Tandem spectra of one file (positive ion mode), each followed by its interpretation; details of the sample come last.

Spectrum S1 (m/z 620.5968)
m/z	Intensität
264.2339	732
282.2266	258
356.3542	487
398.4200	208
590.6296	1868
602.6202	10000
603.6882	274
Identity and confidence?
Likely inorganic or metal-containing ion. (p = 0.80). Retention 3633 s.

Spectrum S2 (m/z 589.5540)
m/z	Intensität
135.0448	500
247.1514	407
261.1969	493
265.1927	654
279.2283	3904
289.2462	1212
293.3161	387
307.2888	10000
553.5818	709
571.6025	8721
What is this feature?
Ion formula C39H73O3+; adduct and structure open. A better scan would help confirm this. Some main peaks are unassigned, so the spectrum may be mixed. Retention 3639 s.

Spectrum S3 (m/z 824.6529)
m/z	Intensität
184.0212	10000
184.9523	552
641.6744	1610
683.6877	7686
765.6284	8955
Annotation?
Tentative composition C48H91NO7P+. A better scan would help confirm this. Some main peaks are unassigned, so the spectrum may be mixed. Retention 3649 s.

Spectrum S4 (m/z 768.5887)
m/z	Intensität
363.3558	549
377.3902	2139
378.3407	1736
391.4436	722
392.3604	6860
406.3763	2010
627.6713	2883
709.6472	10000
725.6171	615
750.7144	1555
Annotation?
Ion formula C44H83NO7P+; adduct and structure open. A better scan would help confirm this. Some main peaks are unassigned, so the spectrum may be mixed. Retention 3658 s.

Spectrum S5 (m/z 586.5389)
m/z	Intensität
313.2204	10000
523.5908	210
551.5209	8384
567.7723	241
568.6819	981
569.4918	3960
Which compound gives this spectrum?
Ion formula C35H72NO5+; adduct and structure open. A better scan would help confirm this. Some main peaks are unassigned, so the spectrum may be mixed. Retention 3659 s.

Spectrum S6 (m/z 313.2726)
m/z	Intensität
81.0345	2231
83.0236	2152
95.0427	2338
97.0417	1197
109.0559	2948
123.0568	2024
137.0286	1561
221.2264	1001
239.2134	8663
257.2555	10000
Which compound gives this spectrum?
Tentative composition C19H37O3+. A better scan would help confirm this. Retention 3661 s.

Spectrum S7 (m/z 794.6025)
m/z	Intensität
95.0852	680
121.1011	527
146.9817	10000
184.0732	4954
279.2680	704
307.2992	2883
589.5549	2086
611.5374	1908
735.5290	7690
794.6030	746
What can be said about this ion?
A weak lead: PC O-36:2, C44H86NO7P, [M+Na]+. (p = 0.66). Retention 3663 s.
Assigned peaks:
m/z 794.6030 precursor
m/z 735.5290 C41H77NaO7P+ loss of C3H9N
m/z 589.5549 C39H73O3+
m/z 307.2992 C21H39O+
m/z 279.2680 C19H35O+
m/z 146.9817 C2H5NaO4P+
m/z 121.1011 C9H13+
m/z 95.0852 C7H11+

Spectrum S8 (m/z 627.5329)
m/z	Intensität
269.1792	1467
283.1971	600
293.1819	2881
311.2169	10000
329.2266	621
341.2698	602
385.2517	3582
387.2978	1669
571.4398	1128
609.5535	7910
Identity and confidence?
Ion formula C41H71O4+; adduct and structure open. A better scan would help confirm this. Some main peaks are unassigned, so the spectrum may be mixed. Retention 3666 s.

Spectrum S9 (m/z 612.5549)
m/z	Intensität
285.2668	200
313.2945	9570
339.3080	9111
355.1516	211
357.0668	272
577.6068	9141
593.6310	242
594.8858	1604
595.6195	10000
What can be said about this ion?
Tentative composition C37H74NO5+. A better scan would help confirm this. Some main peaks are unassigned, so the spectrum may be mixed. Retention 3670 s.

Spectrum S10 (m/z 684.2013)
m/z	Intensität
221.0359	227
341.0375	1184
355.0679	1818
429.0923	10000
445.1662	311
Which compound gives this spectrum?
Likely siloxane background ion. A better scan would help confirm this. (p = 0.93). Retention 3671 s.

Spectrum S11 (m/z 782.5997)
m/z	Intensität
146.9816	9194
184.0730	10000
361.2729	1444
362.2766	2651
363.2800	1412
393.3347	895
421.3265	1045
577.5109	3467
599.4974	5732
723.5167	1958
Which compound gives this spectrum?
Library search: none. No formula scored well. Retention 3671 s.

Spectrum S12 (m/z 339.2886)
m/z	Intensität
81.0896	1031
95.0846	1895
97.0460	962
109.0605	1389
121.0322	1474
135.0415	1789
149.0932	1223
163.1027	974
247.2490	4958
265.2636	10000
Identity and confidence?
Tentative composition C21H39O3+. A better scan would help confirm this. Retention 3676 s.

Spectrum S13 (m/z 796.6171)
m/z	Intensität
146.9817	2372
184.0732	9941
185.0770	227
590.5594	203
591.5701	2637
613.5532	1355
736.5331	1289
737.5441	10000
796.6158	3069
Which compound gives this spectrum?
Tentative composition C44H88NNaO7P+. Likely class: Glycerophospholipids. (p = 0.80). Retention 3678 s.
Assigned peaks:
m/z 796.6158 precursor
m/z 737.5441 C41H79NaO7P+ loss of C3H9N
m/z 146.9817 C2H5NaO4P+

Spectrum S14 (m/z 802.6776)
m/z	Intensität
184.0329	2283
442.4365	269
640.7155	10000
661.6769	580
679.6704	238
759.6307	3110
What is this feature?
Tentative composition C46H92NO9+. A better scan would help confirm this. Retention 3682 s.

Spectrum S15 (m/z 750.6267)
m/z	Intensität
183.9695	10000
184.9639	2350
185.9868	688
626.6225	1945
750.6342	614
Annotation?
Tentative composition C42H87NO7P+. What was isolated is the M+2 isotope of that ion. Retention 3684 s.

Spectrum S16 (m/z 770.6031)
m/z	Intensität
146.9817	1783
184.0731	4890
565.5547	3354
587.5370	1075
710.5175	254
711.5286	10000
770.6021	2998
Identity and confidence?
Tentative composition C42H86NNaO7P+. Likely class: Glycerophospholipids. (p = 0.81). Retention 3687 s.
Assigned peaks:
m/z 770.6021 precursor
m/z 711.5286 C39H77NaO7P+ loss of C3H9N
m/z 565.5547 C37H73O3+
m/z 146.9817 C2H5NaO4P+

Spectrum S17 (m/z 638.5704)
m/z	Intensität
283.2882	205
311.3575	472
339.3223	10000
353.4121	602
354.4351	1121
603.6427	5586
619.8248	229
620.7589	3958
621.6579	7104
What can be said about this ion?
Likely inorganic or metal-containing ion. (p = 0.80). Retention 3690 s.

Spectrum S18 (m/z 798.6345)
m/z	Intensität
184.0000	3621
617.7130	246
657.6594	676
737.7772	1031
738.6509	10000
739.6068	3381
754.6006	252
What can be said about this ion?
A weak lead: PC O-38:3, C46H88NO7P, [M+H]+. A better scan would help confirm this. (p = 0.65). Retention 3691 s.
Assigned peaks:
m/z 184.0000 C3H7NO6P+

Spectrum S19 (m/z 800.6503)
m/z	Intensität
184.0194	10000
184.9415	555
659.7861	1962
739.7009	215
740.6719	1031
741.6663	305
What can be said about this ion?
Tentative composition C46H91NO7P+. A better scan would help confirm this. Some main peaks are unassigned, so the spectrum may be mixed. Retention 3691 s.

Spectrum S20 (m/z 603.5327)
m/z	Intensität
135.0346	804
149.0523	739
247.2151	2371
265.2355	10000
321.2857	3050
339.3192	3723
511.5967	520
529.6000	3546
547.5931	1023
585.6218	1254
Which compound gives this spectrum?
Ion formula C39H71O4+; adduct and structure open. A better scan would help confirm this. Retention 3692 s.

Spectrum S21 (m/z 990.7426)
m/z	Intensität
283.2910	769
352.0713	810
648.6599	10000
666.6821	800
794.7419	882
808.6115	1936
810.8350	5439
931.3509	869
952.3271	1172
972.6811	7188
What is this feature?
Tentative composition C54H104NO14+. This ion alone may not settle the call. Retention 3695 s.

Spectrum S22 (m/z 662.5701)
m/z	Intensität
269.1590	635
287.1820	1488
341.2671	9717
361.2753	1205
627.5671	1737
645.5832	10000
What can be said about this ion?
Tentative composition C41H76NO5+. A better scan would help confirm this. Retention 3700 s.

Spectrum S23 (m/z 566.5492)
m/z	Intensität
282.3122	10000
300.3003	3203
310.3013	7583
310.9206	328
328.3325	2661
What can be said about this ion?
Ion formula C36H72NO3+; adduct and structure open. A better scan would help confirm this. Some main peaks are unassigned, so the spectrum may be mixed. Retention 3701 s.

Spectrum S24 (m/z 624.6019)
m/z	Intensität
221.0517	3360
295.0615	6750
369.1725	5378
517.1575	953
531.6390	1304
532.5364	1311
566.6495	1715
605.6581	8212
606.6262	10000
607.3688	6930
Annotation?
Likely siloxane background ion. A better scan would help confirm this. (p = 0.93). Retention 3701 s.

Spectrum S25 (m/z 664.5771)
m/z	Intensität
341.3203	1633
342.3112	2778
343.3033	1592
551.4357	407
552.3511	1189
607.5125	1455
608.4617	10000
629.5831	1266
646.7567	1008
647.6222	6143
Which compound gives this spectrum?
Tentative composition C41H76NO5+. What was isolated is the M+2 isotope of that ion. Retention 3706 s.

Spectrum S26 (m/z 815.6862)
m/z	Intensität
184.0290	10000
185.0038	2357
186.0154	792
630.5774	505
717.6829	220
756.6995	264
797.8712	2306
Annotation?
A weak lead: SM 42:2;O2, C47H93N2O6P, [M+H]+. What was isolated is the M+2 isotope of that ion. (p = 0.55). Retention 3711 s.

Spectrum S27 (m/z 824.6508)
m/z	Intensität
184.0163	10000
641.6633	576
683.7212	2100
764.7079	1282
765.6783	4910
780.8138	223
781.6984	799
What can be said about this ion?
Tentative composition C48H91NO7P+. A better scan would help confirm this. (p = 0.70). Retention 3711 s.
Assigned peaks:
m/z 184.0163 C7H7NO3P+

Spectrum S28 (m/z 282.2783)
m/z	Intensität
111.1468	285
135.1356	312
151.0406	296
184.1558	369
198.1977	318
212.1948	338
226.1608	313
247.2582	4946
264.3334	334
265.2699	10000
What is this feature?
Tentative composition C18H36NO+. Some main peaks are unassigned, so the spectrum may be mixed. Retention 3714 s.

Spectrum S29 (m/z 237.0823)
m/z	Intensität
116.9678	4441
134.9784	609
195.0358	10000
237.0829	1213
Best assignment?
Likely calcium adduct ion: CaC8H21O3S+. (p = 0.93). Retention 3718 s.

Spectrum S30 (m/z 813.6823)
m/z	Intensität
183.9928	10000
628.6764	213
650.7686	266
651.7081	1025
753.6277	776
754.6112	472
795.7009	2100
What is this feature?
Tentative composition C47H94N2O6P+. A better scan would help confirm this. Retention 3723 s.

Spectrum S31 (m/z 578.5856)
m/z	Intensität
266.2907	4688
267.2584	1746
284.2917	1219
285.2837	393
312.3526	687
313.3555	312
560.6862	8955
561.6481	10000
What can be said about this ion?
Ion formula C38H76NO2+; adduct and structure open. A better scan would help confirm this. Some main peaks are unassigned, so the spectrum may be mixed. Retention 3725 s.

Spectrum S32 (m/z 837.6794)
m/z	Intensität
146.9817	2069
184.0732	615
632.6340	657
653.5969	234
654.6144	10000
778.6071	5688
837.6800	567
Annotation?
Probably SM 42:1;O2, C47H95N2O6P, as [M+Na]+. (p = 0.83). Retention 3731 s.
Assigned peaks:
m/z 837.6800 precursor
m/z 778.6071 C44H86NNaO6P+ loss of C3H9N
m/z 632.6340 C42H82NO2+
m/z 146.9817 C2H5NaO4P+

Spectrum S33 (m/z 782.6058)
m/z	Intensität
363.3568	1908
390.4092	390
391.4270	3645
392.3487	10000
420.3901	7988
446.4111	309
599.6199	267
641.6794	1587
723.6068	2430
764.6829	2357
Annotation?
Ion formula C45H85NO7P+; adduct and structure open. A better scan would help confirm this. Retention 3734 s.

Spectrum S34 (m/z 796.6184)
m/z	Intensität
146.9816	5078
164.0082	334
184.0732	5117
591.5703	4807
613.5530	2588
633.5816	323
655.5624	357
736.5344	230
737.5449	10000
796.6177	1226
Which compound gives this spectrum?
Tentative composition C44H88NNaO7P+. Likely class: Glycerophospholipids. (p = 0.80). Retention 3743 s.
Assigned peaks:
m/z 796.6177 precursor
m/z 737.5449 C41H79NaO7P+ loss of C3H9N
m/z 591.5703 C39H75O3+
m/z 146.9816 C2H5NaO4P+

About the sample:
Organism: Homo sapiens
Instrument: LTQ Orbitrap Velos
Treatment: icMERS-CoV infection
Method: lipidomics, positive mode
Material: Calu-3 2B4 cells
Time: 0 hours
Title: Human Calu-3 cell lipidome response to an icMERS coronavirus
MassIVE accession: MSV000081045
